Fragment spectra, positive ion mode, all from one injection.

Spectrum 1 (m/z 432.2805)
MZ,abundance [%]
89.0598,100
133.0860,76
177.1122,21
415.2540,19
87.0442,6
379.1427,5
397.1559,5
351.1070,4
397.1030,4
Low-mass fragments fit 133.0860 C6H13O3+, 89.0598 C4H9O2+, 87.0442 C4H7O2+. Commonly read as 133.0860 (polyethylene glycol unit), 89.0598 (polyethylene glycol unit), though other structures fit. Formula: undetermined. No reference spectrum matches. Observed at 3.9 min.

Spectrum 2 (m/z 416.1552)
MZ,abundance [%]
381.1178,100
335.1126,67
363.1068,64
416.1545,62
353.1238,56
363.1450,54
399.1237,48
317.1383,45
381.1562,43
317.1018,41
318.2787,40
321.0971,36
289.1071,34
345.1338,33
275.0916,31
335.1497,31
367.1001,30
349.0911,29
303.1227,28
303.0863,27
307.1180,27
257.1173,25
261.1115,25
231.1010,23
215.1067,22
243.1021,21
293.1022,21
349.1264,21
Formula: undetermined. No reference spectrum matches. Observed at 4.0 min.

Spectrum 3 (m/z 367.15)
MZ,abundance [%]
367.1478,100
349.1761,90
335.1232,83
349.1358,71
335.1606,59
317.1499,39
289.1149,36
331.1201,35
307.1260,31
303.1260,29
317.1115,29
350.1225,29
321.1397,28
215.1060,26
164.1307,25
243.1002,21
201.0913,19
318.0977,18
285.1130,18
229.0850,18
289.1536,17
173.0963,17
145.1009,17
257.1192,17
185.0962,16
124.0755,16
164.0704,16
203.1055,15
Low-mass fragments fit 145.1009 C11H13+. Formula: undetermined. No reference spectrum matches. Observed at 3.9 min.

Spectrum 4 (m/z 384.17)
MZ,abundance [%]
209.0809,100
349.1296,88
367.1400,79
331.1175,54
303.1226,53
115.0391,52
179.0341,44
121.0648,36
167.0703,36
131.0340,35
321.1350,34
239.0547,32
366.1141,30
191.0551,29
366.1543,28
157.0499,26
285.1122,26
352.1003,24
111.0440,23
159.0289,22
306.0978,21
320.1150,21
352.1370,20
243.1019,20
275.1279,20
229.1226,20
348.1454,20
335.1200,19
Low-mass fragments fit 131.0340 C5H7O4+, 121.0648 C8H9O+, 115.0391 C5H7O3+. Formula: undetermined. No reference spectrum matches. Observed at 3.8 min.

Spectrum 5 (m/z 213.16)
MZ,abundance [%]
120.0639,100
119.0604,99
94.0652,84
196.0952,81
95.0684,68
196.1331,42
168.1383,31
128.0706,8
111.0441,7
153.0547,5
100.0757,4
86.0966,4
Low-mass fragments fit 168.1383 C10H18NO+, 128.0706 C6H10NO2+, 94.0652 C6H8N+. Formula: undetermined. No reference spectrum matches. Observed at 4.0 min.

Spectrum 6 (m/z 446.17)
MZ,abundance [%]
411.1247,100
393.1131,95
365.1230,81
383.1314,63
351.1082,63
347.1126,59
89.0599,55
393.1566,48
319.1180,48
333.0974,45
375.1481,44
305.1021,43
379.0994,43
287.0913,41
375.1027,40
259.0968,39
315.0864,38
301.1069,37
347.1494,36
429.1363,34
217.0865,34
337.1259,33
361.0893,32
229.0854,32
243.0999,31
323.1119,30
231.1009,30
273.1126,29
Low-mass fragments fit 89.0599 C4H9O2+. Commonly read as 89.0599 (polyethylene glycol unit), though other structures fit. Formula: undetermined. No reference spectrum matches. Observed at 3.8 min.

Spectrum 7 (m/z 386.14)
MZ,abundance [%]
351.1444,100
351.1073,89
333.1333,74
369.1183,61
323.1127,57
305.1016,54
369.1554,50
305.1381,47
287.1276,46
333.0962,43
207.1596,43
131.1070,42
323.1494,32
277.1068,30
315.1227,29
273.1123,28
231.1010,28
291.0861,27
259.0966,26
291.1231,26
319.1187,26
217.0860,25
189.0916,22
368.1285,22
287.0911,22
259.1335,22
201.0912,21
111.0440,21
Low-mass fragments fit 131.1070 C7H15O2+, 111.0440 C6H7O2+. Formula: undetermined. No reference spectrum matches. Observed at 3.9 min.

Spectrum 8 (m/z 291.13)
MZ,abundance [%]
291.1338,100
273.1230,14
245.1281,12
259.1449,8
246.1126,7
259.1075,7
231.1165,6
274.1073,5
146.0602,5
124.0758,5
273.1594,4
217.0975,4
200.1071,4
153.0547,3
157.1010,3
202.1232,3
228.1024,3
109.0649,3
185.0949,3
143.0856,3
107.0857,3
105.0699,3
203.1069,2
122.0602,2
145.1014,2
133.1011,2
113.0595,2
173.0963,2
Low-mass fragments fit 153.0547 C8H9O3+, 124.0758 C7H10NO+, 109.0649 C7H9O+. Formula: undetermined. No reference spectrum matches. Observed at 4.0 min.

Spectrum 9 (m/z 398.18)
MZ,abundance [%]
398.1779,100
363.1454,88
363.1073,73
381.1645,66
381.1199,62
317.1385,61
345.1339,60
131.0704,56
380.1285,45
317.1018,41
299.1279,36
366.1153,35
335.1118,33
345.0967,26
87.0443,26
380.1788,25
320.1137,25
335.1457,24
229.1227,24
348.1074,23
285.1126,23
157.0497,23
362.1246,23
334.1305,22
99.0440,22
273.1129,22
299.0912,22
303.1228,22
Low-mass fragments fit 157.0497 C7H9O4+, 131.0704 C6H11O3+, 87.0443 C4H7O2+. Formula: undetermined. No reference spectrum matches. Observed at 3.8 min.

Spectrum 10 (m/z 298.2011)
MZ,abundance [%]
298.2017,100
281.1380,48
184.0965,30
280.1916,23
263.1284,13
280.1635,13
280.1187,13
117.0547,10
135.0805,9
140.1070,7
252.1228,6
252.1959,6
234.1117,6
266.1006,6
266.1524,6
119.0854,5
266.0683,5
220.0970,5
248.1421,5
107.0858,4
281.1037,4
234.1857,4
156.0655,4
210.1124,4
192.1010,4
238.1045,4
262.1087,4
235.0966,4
Low-mass fragments fit 140.1070 C8H14NO+, 135.0805 C9H11O+, 117.0547 C5H9O3+. Formula: undetermined. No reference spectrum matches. Observed at 4.0 min.

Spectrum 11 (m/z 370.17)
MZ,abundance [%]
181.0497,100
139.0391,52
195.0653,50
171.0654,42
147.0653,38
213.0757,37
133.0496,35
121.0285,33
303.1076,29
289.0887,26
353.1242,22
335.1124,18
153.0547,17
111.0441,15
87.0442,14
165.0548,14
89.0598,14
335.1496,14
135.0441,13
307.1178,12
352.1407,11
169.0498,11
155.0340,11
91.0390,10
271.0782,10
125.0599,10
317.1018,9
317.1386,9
Low-mass fragments fit 153.0547 C8H9O3+, 147.0653 C6H11O4+, 139.0391 C7H7O3+. Formula: undetermined. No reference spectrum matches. Observed at 4.0 min.

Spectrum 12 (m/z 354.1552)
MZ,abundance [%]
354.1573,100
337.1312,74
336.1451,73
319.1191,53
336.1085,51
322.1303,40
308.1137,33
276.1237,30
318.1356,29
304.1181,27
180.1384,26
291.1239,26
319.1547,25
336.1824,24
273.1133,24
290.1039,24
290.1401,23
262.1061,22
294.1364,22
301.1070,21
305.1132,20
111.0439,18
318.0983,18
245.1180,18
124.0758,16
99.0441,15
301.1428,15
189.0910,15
Low-mass fragments fit 124.0758 C7H10NO+, 111.0439 C6H7O2+, 99.0441 C5H7O2+. Formula: undetermined. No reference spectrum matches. Observed at 3.9 min.

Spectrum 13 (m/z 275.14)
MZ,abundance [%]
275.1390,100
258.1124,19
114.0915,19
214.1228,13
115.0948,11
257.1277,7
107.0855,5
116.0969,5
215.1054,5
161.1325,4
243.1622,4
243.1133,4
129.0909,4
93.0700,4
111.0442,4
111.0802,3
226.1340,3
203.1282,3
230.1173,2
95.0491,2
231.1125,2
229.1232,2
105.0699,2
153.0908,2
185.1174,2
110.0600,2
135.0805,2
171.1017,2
Low-mass fragments fit 161.1325 C12H17+, 114.0915 C6H12NO+, 107.0855 C8H11+. Formula: undetermined. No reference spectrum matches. Observed at 3.8 min.

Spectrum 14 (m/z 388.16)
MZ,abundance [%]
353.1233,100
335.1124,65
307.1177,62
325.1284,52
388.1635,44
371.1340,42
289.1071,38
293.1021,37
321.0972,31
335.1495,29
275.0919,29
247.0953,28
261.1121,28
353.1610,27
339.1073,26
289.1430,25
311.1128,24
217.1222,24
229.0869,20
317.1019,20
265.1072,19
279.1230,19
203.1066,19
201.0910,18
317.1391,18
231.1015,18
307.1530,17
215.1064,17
Formula: undetermined. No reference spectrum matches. Observed at 4.0 min.

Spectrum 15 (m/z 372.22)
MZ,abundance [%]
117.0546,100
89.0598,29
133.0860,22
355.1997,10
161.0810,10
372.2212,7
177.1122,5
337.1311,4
Low-mass fragments fit 133.0860 C6H13O3+, 117.0546 C5H9O3+, 89.0598 C4H9O2+. Commonly read as 133.0860 (polyethylene glycol unit), 89.0598 (polyethylene glycol unit), though other structures fit. Formula: undetermined. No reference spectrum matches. Observed at 4.1 min.

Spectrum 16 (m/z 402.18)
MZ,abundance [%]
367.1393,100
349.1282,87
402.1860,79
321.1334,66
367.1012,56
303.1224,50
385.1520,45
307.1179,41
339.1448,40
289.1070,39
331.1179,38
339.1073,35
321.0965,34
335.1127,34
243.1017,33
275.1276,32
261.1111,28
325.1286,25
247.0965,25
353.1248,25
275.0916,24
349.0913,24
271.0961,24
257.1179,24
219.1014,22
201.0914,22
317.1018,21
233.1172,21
Likely metal adduct ion. Estimated probability 0.85. Observed at 4.1 min.

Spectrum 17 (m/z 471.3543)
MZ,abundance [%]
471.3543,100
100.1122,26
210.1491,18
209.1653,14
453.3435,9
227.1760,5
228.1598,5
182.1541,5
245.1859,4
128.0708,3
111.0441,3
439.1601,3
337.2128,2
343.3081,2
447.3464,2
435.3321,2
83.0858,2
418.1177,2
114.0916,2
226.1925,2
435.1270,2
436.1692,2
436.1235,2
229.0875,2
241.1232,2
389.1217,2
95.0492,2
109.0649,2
Low-mass fragments fit 128.0708 C6H10NO2+, 111.0441 C6H7O2+, 100.1122 C6H14N+. Formula: undetermined. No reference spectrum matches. Observed at 3.9 min.

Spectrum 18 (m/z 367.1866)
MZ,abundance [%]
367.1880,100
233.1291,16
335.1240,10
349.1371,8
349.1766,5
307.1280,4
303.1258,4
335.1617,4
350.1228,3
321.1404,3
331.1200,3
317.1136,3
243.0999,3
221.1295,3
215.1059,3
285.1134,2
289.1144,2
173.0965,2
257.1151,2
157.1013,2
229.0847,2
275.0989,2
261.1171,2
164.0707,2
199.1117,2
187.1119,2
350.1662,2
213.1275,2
Low-mass fragments fit 157.1013 C12H13+. Formula: undetermined. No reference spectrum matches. Observed at 3.8 min.

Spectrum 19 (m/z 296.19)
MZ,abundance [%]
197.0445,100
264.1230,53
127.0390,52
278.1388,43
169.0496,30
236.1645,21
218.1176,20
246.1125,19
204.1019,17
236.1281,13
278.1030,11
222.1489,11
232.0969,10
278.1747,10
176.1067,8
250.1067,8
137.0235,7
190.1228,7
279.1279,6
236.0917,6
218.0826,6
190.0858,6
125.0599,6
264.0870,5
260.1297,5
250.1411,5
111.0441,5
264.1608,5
Formula: undetermined. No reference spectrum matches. Observed at 3.9 min.

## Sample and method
Source given for the study: environmental samples
MS platform: Q Exactive
Setting: coral reef, Moorea
Extract: solid-phase extraction (PPL)
Material: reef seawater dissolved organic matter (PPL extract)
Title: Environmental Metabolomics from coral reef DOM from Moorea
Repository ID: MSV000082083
